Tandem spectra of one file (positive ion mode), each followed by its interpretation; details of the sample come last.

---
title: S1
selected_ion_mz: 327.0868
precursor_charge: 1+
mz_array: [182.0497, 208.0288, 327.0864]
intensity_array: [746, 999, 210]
[M+H]+ of C11H14N6O4S; best candidate, uncertain: CSc1nc(NC(=O)NC(C(=O)O)C(C)O)c2[nH]cnc2n1. Retention 405 s. Collision energy 32.
Peak assignments: 182.0497 C6H8N5S+ (loss of C5H7NO4); 208.0288 C7H6N5OS+ (loss of C4H9NO3); 327.0864 precursor
Chance of each structure for C11H14N6O4S [M+H]+: CSc1nc(NC(=O)NC(C(=O)O)C(C)O)c2[nH]cnc2n1 (0.56); something else (0.44)

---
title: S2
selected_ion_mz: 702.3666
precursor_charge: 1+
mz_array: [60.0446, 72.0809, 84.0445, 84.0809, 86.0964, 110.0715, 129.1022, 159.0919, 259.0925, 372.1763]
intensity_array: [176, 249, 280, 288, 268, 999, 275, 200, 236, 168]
Best ion formula, uncertain: C30H52N7O12+. This ion alone may not settle the call. The spectrum may be mixed. Retention 405 s. Collision energy 32.
Peak assignments: 60.0446 C2H6NO+; 72.0809 C4H10N+; 84.0445 C4H6NO+; 84.0809 C5H10N+; 86.0964 C5H12N+; 110.0715 C5H8N3+; 129.1022 C6H13N2O+; 159.0919 C10H11N2+; 259.0925 C10H15N2O6+

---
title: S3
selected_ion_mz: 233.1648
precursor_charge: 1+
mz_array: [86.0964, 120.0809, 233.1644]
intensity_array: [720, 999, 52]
C14H21N2O+; most likely C14H20N2O as [M+H]+. No structure assigned. Retention 407 s. Collision energy 32.
Peak assignments: 86.0964 C5H12N+ (loss of C9H9NO); 120.0809 C8H10N+ (loss of C6H11NO); 233.1644 precursor
Chance of each structure for C14H20N2O [M+H]+: 2-amino-3-phenyl-1-piperidin-1-ylpropan-1-one, NC(Cc1ccccc1)C(=O)N1CCCCC1 (0.26); something else (0.74)

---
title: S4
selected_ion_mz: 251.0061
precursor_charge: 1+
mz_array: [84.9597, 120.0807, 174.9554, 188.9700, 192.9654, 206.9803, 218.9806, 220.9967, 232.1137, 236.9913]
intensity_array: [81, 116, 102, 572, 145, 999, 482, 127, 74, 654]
Reads as inorganic or metal-containing ion. Retention 408 s. Collision energy 32.

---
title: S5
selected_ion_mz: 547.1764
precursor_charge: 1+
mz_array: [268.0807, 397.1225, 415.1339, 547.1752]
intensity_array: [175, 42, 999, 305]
Best ion formula, uncertain: C21H28N6NaO10+. Class: Purine nucleosides. Retention 408 s. Collision energy 32.
Peak assignments: 415.1339 C16H20N6NaO6+ (loss of C5H8O4); 547.1752 precursor
Chance of each structure for C21H28N6O10 [M+Na]+: COC(=O)NC(C(=O)OC)C(O)Cc1c(C)nc2n(C)c3c(ncn3C3OC(CO)C(O)C3O)c(=O)n12 (0.47); something else (0.53)

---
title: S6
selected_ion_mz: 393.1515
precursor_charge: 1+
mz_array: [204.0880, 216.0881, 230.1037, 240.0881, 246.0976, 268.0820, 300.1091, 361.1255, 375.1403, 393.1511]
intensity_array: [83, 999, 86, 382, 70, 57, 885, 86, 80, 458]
[M+H]+ of C16H20N6O6; best candidate, uncertain: COC(=O)NC(C(=O)OC)C(O)Cc1c(C)nc2n(C)c3nc[nH]c3c(=O)n12. Class: Carboxylic acids and derivatives. Retention 408 s. Collision energy 32.
Peak assignments: 204.0880 C9H10N5O+ (loss of C7H11NO5); 216.0881 C10H10N5O+ (loss of C6H11NO5); 230.1037 C11H12N5O+ (loss of C5H9NO5); 240.0881 C12H10N5O+ (loss of C4H11NO5); 246.0976 C10H16NO6+ (loss of C6H5N5); 268.0820 C12H14NO6+ (loss of C4H7N5); 300.1091 C14H14N5O3+ (loss of C2H7NO3); 361.1255 C15H17N6O5+ (loss of CH4O); 375.1403 C16H19N6O5+ (loss of H2O); 393.1511 precursor
Chance of each structure for C16H20N6O6 [M+H]+: COC(=O)NC(C(=O)OC)C(O)Cc1c(C)nc2n(C)c3nc[nH]c3c(=O)n12 (0.67); COC(=O)NC(CC(O)c1c(C)nc2n(C)c3nc[nH]c3c(=O)n12)C(=O)OC (in silico) (0.03); something else (0.30)

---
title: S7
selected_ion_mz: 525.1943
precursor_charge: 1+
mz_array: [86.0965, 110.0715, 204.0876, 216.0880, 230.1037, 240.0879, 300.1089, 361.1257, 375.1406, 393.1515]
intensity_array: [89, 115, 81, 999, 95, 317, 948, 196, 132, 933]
[M+H]+ of C21H28N6O10; best candidate, uncertain: COC(=O)NC(C(=O)OC)C(O)Cc1c(C)nc2n(C)c3c(ncn3C3OC(CO)C(O)C3O)c(=O)n12. Retention 409 s. Collision energy 32.
Peak assignments: 86.0965 C5H12N+; 110.0715 C5H8N3+; 216.0880 C10H10N5O+; 230.1037 C11H12N5O+; 240.0879 C12H10N5O+; 393.1515 C16H21N6O6+ (loss of C5H8O4)
Chance of each structure for C21H28N6O10 [M+H]+: COC(=O)NC(C(=O)OC)C(O)Cc1c(C)nc2n(C)c3c(ncn3C3OC(CO)C(O)C3O)c(=O)n12 (0.57); something else (0.43)

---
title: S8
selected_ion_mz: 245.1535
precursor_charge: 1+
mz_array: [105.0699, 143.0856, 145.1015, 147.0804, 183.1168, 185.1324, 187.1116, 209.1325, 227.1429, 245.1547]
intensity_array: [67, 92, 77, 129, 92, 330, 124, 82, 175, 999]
Mass differences fit H2O to 227.1429, 2 H2O to 209.1325, C2H4O2 to 185.1324. Fragments with one fitting formula: 145.1015 C11H13+, 143.0856 C11H11+, 105.0699 C8H9+. Retention 410 s. Collision energy 32.

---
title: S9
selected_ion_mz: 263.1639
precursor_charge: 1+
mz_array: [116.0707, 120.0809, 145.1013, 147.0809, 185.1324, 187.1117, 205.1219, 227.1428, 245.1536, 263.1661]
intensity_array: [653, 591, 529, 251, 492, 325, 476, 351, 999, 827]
Mass differences fit H2O to 245.1536, 2 H2O to 227.1428. Fragments with one fitting formula: 145.1013 C11H13+. Retention 410 s. Collision energy 32.

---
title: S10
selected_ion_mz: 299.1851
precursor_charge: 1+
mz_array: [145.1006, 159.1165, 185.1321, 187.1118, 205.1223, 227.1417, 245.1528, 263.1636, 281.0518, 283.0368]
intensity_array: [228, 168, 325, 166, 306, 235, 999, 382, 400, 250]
C16H27O5+; most likely C16H26O5 as [M+H]+. No structure assigned. Retention 410 s. Collision energy 32.
Peak assignments: 145.1006 C11H13+ (loss of C5H14O5); 159.1165 C12H15+ (loss of C4H12O5); 185.1321 C14H17+ (loss of C2H10O5); 187.1118 C13H15O+ (loss of C3H12O4); 205.1223 C13H17O2+ (loss of C3H10O3); 245.1528 C16H21O2+ (loss of 3 H2O); 263.1636 C16H23O3+ (loss of 2 H2O)

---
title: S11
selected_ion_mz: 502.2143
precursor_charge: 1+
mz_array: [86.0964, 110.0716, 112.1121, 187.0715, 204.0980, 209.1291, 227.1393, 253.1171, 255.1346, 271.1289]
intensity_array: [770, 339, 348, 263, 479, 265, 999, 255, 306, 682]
C20H32N5O10+; most likely C20H31N5O10 as [M+H]+. No structure assigned. Retention 410 s. Collision energy 32.
Peak assignments: 86.0964 C5H12N+; 110.0716 C5H8N3+; 112.1121 C7H14N+; 187.0715 C7H11N2O4+; 204.0980 C7H14N3O4+; 209.1291 C11H17N2O2+; 227.1393 C11H19N2O3+; 253.1171 C10H15N5O3+•; 255.1346 C12H19N2O4+; 271.1289 C12H19N2O5+

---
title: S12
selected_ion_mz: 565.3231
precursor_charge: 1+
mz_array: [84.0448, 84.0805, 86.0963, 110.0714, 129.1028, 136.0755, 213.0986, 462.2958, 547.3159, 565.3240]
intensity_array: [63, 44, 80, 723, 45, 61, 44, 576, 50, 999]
Tentative formulas, best first: C28H45N4O8+ (score 0.67, explains 96%). Top candidate: [M+H]+ of C28H44N4O8. If C28H45N4O8+: fragments: 462.2958 C25H40N3O5+, 213.0986 C8H13N4O3+, 136.0755 C8H10NO+, 129.1028 C6H13N2O+, 110.0714 C5H8N3+, 86.0963 C5H12N+, 84.0805 C5H10N+, 84.0448 C4H6NO+. Retention 410 s. Collision energy 32.

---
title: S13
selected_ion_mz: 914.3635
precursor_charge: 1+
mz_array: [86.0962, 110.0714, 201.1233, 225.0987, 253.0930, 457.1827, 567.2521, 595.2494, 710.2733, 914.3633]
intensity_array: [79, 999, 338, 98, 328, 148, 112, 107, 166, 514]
Fragments with one fitting formula: 110.0714 C5H8N3+, 86.0962 C5H12N+. Retention 410 s. Collision energy 32.

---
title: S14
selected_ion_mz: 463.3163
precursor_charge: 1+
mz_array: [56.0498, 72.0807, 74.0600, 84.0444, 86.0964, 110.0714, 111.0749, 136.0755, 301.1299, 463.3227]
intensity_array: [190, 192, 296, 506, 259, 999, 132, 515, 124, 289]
Best ion formula, uncertain: C26H43N2O5+. This scan alone may not settle the call. Retention 411 s. Collision energy 32.
Peak assignments: 56.0498 C3H6N+; 72.0807 C4H10N+; 74.0600 C3H8NO+; 84.0444 C4H6NO+; 86.0964 C5H12N+; 136.0755 C8H10NO+

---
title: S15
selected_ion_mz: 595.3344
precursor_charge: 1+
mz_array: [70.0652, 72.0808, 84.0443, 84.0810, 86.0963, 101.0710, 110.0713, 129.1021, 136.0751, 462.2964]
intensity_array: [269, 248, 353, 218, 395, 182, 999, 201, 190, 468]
Fragments with one fitting formula: 129.1021 C6H13N2O+, 110.0713 C5H8N3+, 101.0710 C4H9N2O+, 86.0963 C5H12N+, 84.0810 C5H10N+, 84.0443 C4H6NO+, 72.0808 C4H10N+, 70.0652 C4H8N+. The spectrum may be mixed. Retention 411 s. Collision energy 32.

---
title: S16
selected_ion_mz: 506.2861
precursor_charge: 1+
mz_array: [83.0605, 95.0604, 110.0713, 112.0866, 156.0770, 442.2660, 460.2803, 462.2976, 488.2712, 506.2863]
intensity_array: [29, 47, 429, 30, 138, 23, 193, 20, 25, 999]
C26H40N3O7+; most likely C26H39N3O7 as [M+H]+. No structure assigned. Retention 411 s. Collision energy 32.
Peak assignments: 83.0605 C4H7N2+; 95.0604 C5H7N2+; 110.0713 C5H8N3+; 112.0866 C5H10N3+; 156.0770 C6H10N3O2+; 460.2803 C25H38N3O5+ (loss of CH2O2); 462.2976 C25H40N3O5+ (loss of CO2); 506.2863 precursor

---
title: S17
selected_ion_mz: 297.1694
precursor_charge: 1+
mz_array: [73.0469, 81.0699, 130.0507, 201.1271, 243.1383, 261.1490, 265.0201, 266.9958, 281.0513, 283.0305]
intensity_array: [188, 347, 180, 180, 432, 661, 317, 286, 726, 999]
Likely aluminium adduct ion: AlC15H28NOS+. The spectrum may be mixed. Retention 412 s. Collision energy 32.

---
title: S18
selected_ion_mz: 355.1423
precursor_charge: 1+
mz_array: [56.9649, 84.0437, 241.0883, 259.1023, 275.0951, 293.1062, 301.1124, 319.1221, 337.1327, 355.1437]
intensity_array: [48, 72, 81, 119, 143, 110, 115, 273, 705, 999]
Mass differences fit H2O to 337.1327, 2 H2O to 319.1221. Retention 412 s. Collision energy 32.

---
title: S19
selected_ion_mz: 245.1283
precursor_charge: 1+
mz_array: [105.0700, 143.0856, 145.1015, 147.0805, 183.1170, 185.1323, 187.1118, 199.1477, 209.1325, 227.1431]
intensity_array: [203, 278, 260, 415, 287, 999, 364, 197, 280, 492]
C14H17N2O2+; most likely C14H16N2O2 as [M+H]+. No structure assigned. The spectrum may be mixed. Retention 412 s. Collision energy 32.
Peak assignments: 105.0700 C8H9+ (loss of C6H8N2O2); 143.0856 C11H11+ (loss of C3H6N2O2); 145.1015 C11H13+ (loss of C3H4N2O2); 147.0805 C10H11O+ (loss of C4H6N2O); 187.1118 C13H15O+ (loss of CH2N2O)
Chance of each structure for C14H16N2O2 [M+H]+: cyclo(L-Phe-D-Pro), O=C1NC(Cc2ccccc2)C(=O)N2CCCC12 (0.12); something else (0.88)

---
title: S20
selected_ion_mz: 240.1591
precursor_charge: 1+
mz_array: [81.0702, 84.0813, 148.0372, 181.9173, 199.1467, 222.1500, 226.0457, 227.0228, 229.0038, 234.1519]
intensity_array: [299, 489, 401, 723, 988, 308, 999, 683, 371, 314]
Best ion formula, uncertain: C13H22NO3+. Much of the strong signal is not assigned to this ion. Retention 412 s. Collision energy 32.

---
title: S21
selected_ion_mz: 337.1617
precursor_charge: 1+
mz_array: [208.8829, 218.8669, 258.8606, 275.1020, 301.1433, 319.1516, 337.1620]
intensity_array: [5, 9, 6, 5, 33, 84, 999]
C16H26NaO6+; most likely C16H26O6 as [M+Na]+. No structure assigned. Retention 413 s. Collision energy 32.
Peak assignments: 319.1516 C16H24NaO5+ (loss of H2O); 337.1620 precursor

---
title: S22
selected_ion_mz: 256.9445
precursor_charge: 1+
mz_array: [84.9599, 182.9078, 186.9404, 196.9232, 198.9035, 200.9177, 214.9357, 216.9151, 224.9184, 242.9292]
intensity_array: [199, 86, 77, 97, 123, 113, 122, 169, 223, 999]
Reads as inorganic or metal-containing ion. Retention 414 s. Collision energy 32.

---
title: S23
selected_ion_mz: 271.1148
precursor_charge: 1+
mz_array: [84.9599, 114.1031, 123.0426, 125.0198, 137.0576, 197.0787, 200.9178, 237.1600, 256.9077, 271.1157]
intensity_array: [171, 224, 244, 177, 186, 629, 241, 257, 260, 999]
Best ion formula, uncertain: C11H20NaO6+. This spectrum alone may not be enough to confirm it. Retention 414 s. Collision energy 32.

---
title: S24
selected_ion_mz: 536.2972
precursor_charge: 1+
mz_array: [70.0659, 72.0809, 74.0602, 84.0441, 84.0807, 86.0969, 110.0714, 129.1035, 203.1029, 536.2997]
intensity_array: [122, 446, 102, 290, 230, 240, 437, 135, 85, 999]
Tentative formulas, best first: C27H42N3O8+ (score 0.28, explains 70%). Fragments with one fitting formula: 110.0714 C5H8N3+, 86.0969 C5H12N+, 84.0807 C5H10N+, 84.0441 C4H6NO+, 74.0602 C3H8NO+, 72.0809 C4H10N+. Retention 415 s. Collision energy 32.

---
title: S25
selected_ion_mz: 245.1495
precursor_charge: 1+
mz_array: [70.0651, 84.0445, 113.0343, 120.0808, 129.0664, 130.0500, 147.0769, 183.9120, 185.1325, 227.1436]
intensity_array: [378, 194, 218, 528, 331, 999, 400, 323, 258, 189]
Likely hexanoylglutamine, CCCCCC(=O)NC(CCC(N)=O)C(=O)O or a close isomer (C11H20N2O4, [M+H]+). The spectrum may be mixed. Retention 415 s. Collision energy 32.
Peak assignments: 70.0651 C4H8N+ (loss of C7H13NO4); 84.0445 C4H6NO+ (loss of C7H15NO3); 113.0343 C4H5N2O2+ (loss of C7H16O2); 120.0808 C8H10N+ (loss of C3H11NO4); 129.0664 C5H9N2O2+ (loss of C6H12O2); 130.0500 C5H8NO3+ (loss of C6H13NO); 147.0769 C5H11N2O3+ (loss of C6H10O)
Chance of each structure for C11H20N2O4 [M+H]+: hexanoylglutamine, CCCCCC(=O)NC(CCC(N)=O)C(=O)O (0.12); something else (0.88)

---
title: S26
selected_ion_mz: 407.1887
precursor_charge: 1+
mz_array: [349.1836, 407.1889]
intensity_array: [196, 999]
Ion formula C16H32NaO10+; adduct and structure open. This scan alone may not settle the call. Retention 416 s. Collision energy 32.
Peak assignments: 349.1836 C14H30NaO8+ (loss of C2H2O2); 407.1889 precursor

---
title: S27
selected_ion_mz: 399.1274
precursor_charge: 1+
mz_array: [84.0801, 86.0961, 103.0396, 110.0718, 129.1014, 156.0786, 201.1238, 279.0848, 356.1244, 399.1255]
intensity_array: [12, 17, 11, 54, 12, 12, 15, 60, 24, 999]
[M+Na]+ of C17H20N4O6; best candidate, uncertain: Riboflavin, Cc1cc2nc3c(=O)[nH]c(=O)nc-3n(CC(O)C(O)C(O)CO)c2cc1C. Class: Pteridines and derivatives. This scan alone may not settle the call. Retention 417 s. Collision energy 32.
Peak assignments: 84.0801 C5H10N+; 86.0961 C5H12N+; 103.0396 C4H7O3+; 110.0718 C5H8N3+; 129.1014 C6H13N2O+; 156.0786 C9H11NNa+; 201.1238 C9H17N2O3+ (loss of C8H3N2NaO3); 399.1255 precursor
Chance of each structure for C17H20N4O6 [M+Na]+: Riboflavin, Cc1cc2nc3c(=O)[nH]c(=O)nc-3n(CC(O)C(O)C(O)CO)c2cc1C (0.63); Cc1cc2nc(-c3nnco3)c(=O)n(CC(O)C(O)C(O)CO)c2cc1C (0.10); Cc1cc(CC(O)C(O)C(O)CO)c2nc3[nH]c(=O)[nH]c(=O)c3nc2c1C (0.09); something else (0.18)

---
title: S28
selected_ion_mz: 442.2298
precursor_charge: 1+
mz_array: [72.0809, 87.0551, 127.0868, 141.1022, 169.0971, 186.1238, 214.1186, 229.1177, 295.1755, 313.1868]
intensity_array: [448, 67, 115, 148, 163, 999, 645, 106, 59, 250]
Best ion formula, uncertain: C19H32N5O7+. The spectrum may be mixed. Retention 417 s. Collision energy 32.
Peak assignments: 72.0809 C4H10N+; 87.0551 C3H7N2O+; 127.0868 C6H11N2O+; 141.1022 C7H13N2O+; 169.0971 C8H13N2O2+; 186.1238 C8H16N3O2+; 214.1186 C9H16N3O3+; 229.1177 C10H17N2O4+; 295.1755 C13H27O7+ (loss of C6H5N5); 313.1868 C14H25N4O4+ (loss of C5H7NO3)

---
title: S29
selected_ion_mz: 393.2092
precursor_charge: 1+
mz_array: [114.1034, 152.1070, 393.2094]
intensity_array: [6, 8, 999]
Ion formula C16H34NaO9+; adduct and structure open. This ion alone may not settle the call. Retention 418 s. Collision energy 32.

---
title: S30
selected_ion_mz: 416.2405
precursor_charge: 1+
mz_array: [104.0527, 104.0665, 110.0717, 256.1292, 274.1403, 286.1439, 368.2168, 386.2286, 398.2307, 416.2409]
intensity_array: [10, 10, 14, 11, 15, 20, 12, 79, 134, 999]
Best ion formula, uncertain: C22H35NNaO5+. This ion alone may not settle the call. Retention 418 s. Collision energy 32.
Peak assignments: 398.2307 C22H33NNaO4+ (loss of H2O); 416.2409 precursor

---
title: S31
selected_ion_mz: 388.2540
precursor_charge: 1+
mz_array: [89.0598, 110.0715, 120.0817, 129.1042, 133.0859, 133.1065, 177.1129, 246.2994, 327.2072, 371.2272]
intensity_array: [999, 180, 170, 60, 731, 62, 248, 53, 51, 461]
Likely Octaethylene glycol, OCCOCCOCCOCCOCCOCCOCCOCCO (C16H34O9, [M+NH4]+). Class: Organooxygen compounds. Retention 419 s. Collision energy 32.
Peak assignments: 89.0598 C4H9O2+ (*CCOCCO); 133.0859 C6H13O3+ (*CCOCCOCCO); 177.1129 C8H17O4+ (*CCOCCOCCOCCO); 371.2272 C16H35O9+ (loss of NH3)
Chance of each structure for C16H34O9 [M+NH4]+: Octaethylene glycol, OCCOCCOCCOCCOCCOCCOCCOCCO (0.89); something else (0.11)

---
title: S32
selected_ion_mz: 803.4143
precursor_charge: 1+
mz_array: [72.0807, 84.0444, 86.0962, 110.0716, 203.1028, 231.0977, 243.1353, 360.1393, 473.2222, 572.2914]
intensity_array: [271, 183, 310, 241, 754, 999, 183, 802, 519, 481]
Fragments with one fitting formula: 110.0716 C5H8N3+, 86.0962 C5H12N+, 84.0444 C4H6NO+, 72.0807 C4H10N+. Retention 420 s. Collision energy 32.

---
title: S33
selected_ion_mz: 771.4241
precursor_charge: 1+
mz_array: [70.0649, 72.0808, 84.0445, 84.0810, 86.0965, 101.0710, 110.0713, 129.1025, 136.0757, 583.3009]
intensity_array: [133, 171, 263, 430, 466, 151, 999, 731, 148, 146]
Fragments with one fitting formula: 136.0757 C8H10NO+, 129.1025 C6H13N2O+, 110.0713 C5H8N3+, 101.0710 C4H9N2O+, 86.0965 C5H12N+, 84.0810 C5H10N+, 84.0445 C4H6NO+, 72.0808 C4H10N+, 70.0649 C4H8N+. The spectrum may be mixed. Retention 422 s. Collision energy 32.

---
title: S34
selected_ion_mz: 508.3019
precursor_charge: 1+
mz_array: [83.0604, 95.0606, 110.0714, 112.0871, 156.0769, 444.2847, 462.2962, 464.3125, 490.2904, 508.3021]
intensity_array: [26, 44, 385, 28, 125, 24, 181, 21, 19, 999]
Best ion formula, uncertain: C26H42N3O7+. Retention 422 s. Collision energy 32.
Peak assignments: 83.0604 C4H7N2+; 95.0606 C5H7N2+; 110.0714 C5H8N3+; 112.0871 C5H10N3+; 156.0769 C6H10N3O2+; 444.2847 C25H38N3O4+ (loss of CH2O2 + H2O); 462.2962 C25H40N3O5+ (loss of CH2O2); 464.3125 C25H42N3O5+ (loss of CO2); 490.2904 C26H40N3O6+ (loss of H2O); 508.3021 precursor

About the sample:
Species: Homo sapiens
Mass spectrometer: Thermo Q Exactive HF-X Orbitrap
Study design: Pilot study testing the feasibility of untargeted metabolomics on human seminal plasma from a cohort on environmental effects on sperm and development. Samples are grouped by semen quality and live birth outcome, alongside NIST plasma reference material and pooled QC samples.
Clinical group: normal semen quality
Material: seminal plasma
Birth outcome: Not-live birth
This injection: seminal quality: NSQ
Title: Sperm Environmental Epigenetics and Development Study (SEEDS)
